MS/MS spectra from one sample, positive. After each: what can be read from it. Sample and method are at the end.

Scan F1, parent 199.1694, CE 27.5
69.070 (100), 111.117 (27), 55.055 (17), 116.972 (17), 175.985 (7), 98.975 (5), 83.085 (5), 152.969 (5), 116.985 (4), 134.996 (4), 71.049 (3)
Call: Likely formula C12H22O2 ([M+H]+, ion C12H23O2+).
Peak formulas, by exact mass: 55.055 C4H7+; 69.070 C5H9+; 83.085 C6H11+; 111.117 C8H15+ loss of C4H8O2

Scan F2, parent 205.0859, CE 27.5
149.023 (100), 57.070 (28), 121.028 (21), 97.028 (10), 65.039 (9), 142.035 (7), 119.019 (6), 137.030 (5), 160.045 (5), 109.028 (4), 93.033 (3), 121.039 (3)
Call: [M+H-H2O]+ of C12H14O4; best candidate, uncertain: Monobutyl phthalate, CCCCOC(=O)c1ccccc1C(=O)O. Class: Benzene and substituted derivatives.
Peak formulas, by exact mass: 57.070 C4H9+; 65.039 C5H5+; 97.028 C5H5O2+; 109.028 C6H5O2+ loss of C6H8O; 121.028 C7H5O2+ loss of C5H8O; 149.023 C8H5O3+ loss of C4H8
Possible structures for C12H14O4 [M+H-H2O]+ (probability): Monobutyl phthalate, CCCCOC(=O)c1ccccc1C(=O)O: 0.63; Diethyl phthalate, CCOC(=O)c1ccccc1C(=O)OCC: 0.05; 2-methylpropyl 2-formyloxybenzoate, CC(C)COC(=O)c1ccccc1OC=O: 0.05; none of these: 0.27

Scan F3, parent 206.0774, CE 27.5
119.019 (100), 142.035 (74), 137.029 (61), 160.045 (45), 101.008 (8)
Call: Probably not a sample metabolite as such: magnesium adduct ion, MgC8H12N3O2+.

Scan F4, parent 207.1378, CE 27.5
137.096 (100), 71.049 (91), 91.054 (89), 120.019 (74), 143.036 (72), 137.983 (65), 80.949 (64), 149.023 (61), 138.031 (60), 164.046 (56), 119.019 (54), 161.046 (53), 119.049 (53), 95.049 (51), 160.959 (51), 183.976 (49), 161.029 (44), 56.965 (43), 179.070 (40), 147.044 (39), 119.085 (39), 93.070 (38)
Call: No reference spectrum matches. No formula scored well. Small ions: 137.096 C9H13O+, 119.085 C9H11+, 95.049 C6H7O+, 93.070 C7H9+, 91.054 C7H7+, 71.049 C4H7O+.

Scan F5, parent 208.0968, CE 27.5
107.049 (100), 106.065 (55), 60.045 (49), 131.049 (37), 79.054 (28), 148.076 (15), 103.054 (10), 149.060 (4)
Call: [M+H]+ of C11H13NO3, probably 3-acetamido-3-phenylpropanoic acid, CC(=O)NC(CC(=O)O)c1ccccc1. Class: Phenylpropanoic acids.
Peak formulas, by exact mass: 60.045 C2H6NO+; 79.054 C6H7+; 103.054 C8H7+; 106.065 C7H8N+; 107.049 C7H7O+; 131.049 C9H7O+ loss of C2H7NO2; 148.076 C9H10NO+ loss of C2H4O2
Possible structures for C11H13NO3 [M+H]+ (probability): 3-acetamido-3-phenylpropanoic acid, CC(=O)NC(CC(=O)O)c1ccccc1: 0.76; none of these: 0.24

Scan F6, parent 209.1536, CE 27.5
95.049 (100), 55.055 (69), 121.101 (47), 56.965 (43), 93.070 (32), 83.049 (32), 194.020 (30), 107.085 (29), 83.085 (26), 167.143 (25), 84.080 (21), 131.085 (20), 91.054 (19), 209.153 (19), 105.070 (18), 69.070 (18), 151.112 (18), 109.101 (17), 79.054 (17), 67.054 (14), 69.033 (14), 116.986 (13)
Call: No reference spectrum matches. No formula scored well. Losses from the precursor: C2H2O to 167.143. Small ions: 167.143 C11H19O+, 151.112 C10H15O+, 121.101 C9H13+, 109.101 C8H13+, 107.085 C8H11+, 105.070 C8H9+, 95.049 C6H7O+, 93.070 C7H9+, 91.054 C7H7+, 83.085 C6H11+, 83.049 C5H7O+, 79.054 C6H7+, 69.070 C5H9+, 69.033 C4H5O+, 67.054 C5H7+, 55.055 C4H7+.

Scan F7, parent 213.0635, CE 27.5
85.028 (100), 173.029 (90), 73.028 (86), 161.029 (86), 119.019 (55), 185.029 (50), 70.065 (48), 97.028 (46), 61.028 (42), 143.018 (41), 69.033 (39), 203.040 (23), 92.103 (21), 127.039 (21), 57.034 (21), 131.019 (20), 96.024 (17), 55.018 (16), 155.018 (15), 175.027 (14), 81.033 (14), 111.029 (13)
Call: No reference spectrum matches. No formula scored well. Small ions: 97.028 C5H5O2+, 85.028 C4H5O2+, 81.033 C5H5O+, 73.028 C3H5O2+, 70.065 C4H8N+, 69.033 C4H5O+, 61.028 C2H5O2+, 57.034 C3H5O+, 55.018 C3H3O+.

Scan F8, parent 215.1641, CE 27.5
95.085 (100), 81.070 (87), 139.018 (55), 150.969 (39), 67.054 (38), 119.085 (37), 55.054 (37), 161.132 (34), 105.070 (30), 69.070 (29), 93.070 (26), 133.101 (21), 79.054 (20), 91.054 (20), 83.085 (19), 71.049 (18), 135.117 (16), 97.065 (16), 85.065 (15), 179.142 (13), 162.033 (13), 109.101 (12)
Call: Likely formula C12H22O3 ([M+H]+, ion C12H23O3+).
Peak formulas, by exact mass: 55.054 C4H7+; 67.054 C5H7+; 69.070 C5H9+; 71.049 C4H7O+; 79.054 C6H7+; 81.070 C6H9+; 83.085 C6H11+; 85.065 C5H9O+; 91.054 C7H7+; 93.070 C7H9+; 95.085 C7H11+; 97.065 C6H9O+; 105.070 C8H9+; 109.101 C8H13+; 119.085 C9H11+ loss of C3H12O3; 133.101 C10H13+ loss of C2H10O3; 135.117 C10H15+ loss of C2H8O3; 161.132 C12H17+ loss of 3 H2O; 179.142 C12H19O+ loss of 2 H2O

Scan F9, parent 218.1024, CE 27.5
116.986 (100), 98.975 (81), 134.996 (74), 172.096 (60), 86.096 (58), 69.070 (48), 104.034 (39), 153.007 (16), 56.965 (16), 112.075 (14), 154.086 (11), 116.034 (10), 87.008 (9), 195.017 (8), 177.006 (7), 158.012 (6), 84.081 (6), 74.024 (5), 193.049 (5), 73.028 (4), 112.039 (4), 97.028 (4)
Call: Ion formula probably C9H16NO5+. The call may need more than this one scan. Much of the strong signal is not assigned to this ion.

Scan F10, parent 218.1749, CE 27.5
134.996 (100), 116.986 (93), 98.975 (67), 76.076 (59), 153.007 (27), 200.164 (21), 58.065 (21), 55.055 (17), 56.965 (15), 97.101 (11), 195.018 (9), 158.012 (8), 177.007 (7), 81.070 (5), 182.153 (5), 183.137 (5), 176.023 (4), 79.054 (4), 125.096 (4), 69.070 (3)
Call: Ion formula probably C11H24NO3+. Much of the strong signal is not assigned to this ion.

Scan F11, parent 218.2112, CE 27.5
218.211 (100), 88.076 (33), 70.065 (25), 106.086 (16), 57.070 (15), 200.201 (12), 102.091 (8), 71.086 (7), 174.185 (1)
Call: [M+H]+ of C12H27NO2; best candidate, uncertain: 2-[2-hydroxyethyl(octyl)amino]ethanol, CCCCCCCCN(CCO)CCO. Class: Organonitrogen compounds.
Peak formulas, by exact mass: 57.070 C4H9+; 70.065 C4H8N+; 71.086 C5H11+; 88.076 C4H10NO+; 102.091 C5H12NO+; 106.086 C4H12NO2+; 200.201 C12H26NO+ loss of H2O; 218.211 C12H28NO2+ (precursor)
Possible structures (probability): 2-[2-hydroxyethyl(octyl)amino]ethanol, CCCCCCCCN(CCO)CCO as [M+H]+: 0.60; Dodecanoic acid, CCCCCCCCCCCC(=O)O as [M+NH4]+: 0.07; none of these: 0.33

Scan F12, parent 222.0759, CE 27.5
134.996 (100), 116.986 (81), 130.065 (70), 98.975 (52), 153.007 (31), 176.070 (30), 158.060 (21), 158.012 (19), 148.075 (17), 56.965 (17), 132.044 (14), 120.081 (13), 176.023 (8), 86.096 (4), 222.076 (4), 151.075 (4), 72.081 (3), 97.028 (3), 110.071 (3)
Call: Likely formula C11H11NO4 ([M+H]+, ion C11H12NO4+).

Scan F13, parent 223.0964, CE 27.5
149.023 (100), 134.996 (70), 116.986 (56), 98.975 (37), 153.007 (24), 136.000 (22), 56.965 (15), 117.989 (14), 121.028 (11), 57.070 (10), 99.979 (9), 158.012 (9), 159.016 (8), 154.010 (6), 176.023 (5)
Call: Likely formula C12H14O4 ([M+H]+, ion C12H15O4+). Much of the strong signal is not assigned to this ion.

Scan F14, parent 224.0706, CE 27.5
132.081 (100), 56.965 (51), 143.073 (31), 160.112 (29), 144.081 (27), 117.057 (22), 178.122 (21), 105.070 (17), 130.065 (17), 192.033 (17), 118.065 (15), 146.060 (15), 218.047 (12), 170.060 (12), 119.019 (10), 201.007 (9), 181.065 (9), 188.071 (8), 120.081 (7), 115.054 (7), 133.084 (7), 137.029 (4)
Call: Ion formula probably C14H10NO2+.

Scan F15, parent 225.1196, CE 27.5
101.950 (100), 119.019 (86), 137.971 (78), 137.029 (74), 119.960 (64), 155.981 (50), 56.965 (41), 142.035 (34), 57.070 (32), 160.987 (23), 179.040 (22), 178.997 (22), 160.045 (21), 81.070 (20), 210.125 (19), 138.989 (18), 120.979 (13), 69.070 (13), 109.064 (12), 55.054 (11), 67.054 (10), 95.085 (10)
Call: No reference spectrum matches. No formula scored well. Small ions: 95.085 C7H11+, 81.070 C6H9+, 69.070 C5H9+, 67.054 C5H7+, 57.070 C4H9+, 55.054 C4H7+.

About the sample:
Organism listed for the study: Manihot esculenta
MS platform: Q Exactive
Title: Reference metabolome of Manihot esculenta, several tissues, redundant spectra removed
